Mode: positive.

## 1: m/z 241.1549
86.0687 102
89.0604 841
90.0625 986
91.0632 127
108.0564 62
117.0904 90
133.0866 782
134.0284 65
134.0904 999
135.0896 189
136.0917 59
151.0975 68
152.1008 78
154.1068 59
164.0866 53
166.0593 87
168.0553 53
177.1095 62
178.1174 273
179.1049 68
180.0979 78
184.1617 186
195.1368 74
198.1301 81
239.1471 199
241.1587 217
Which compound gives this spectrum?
By mass alone: 89.0604 C4H9O2+. No confident formula. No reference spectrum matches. tR 136 s.

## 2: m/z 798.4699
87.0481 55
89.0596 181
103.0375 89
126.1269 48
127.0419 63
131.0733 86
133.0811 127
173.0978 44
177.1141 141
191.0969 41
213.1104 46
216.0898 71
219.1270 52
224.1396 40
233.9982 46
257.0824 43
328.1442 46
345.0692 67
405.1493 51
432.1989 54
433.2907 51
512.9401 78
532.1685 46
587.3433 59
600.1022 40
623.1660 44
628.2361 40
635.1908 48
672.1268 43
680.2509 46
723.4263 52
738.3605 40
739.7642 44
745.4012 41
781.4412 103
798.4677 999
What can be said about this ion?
Mass differences fit NH3 to 781.4412. By mass alone: 126.1269 C8H16N+, 89.0596 C4H9O2+. No confident formula. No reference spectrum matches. tR 205 s.

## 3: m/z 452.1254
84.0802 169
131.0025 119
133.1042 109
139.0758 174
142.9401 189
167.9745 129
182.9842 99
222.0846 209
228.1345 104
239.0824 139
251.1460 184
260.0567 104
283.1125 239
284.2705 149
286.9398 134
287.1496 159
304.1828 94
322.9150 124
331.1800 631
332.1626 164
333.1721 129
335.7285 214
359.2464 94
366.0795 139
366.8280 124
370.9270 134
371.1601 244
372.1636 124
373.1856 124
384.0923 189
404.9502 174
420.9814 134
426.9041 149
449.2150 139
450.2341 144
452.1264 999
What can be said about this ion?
By mass alone: 139.0758 C8H11O2+, 84.0802 C5H10N+. No confident formula. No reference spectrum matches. tR 144 s.

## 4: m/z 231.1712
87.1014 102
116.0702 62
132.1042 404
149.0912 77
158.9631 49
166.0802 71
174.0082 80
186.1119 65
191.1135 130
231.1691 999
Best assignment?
Ion formula probably C11H23N2O3+. A better scan would help confirm this. tR 141 s.

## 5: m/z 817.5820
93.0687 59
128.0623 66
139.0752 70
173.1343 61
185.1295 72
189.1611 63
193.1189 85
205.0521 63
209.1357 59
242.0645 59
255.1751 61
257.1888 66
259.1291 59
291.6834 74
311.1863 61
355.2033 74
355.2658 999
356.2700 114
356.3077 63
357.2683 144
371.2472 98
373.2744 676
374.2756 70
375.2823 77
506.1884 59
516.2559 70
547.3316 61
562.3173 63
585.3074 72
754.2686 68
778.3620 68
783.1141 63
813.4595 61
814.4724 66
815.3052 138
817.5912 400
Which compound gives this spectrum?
Ion formula C48H81O10+; adduct and structure open. tR 288 s.

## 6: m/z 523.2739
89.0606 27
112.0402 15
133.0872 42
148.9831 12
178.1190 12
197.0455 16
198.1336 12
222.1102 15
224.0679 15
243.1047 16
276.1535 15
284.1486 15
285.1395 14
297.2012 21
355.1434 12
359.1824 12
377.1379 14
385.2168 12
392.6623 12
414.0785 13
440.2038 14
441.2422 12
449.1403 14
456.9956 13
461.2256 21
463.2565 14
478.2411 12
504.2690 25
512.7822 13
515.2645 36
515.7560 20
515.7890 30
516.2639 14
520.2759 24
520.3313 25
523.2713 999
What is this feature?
Ion formula C22H44NaO12+; adduct and structure open. This ion alone may not settle the call. tR 197 s.

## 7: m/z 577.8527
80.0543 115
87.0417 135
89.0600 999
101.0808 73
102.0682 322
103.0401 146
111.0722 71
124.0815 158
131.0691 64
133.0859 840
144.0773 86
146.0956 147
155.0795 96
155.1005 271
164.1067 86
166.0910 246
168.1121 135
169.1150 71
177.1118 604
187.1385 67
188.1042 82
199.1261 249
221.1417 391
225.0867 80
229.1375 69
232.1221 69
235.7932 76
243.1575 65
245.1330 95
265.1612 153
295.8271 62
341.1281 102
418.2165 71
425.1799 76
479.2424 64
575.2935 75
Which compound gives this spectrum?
By mass alone: 168.1121 C8H14N3O+, 146.0956 C10H12N+, 89.0600 C4H9O2+. No confident formula. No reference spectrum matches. tR 255 s.

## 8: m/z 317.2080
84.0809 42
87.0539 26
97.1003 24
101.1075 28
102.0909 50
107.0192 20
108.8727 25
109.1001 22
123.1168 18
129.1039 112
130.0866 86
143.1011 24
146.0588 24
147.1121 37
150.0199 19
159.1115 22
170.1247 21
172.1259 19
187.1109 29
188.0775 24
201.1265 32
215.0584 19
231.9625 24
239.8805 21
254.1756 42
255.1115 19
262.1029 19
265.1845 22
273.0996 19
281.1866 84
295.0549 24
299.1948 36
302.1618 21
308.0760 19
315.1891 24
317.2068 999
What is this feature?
Ion formula probably C15H29N2O5+. A better scan would help confirm this. tR 158 s.

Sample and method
Organism or sample type: Homo sapiens
MS platform: maXis impact HD
Extract: 90% ethanol-water
Method: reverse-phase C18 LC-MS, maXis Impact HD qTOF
Material: stool (fecal swab)
Project: American Gut Phase 1 - Metabolomics
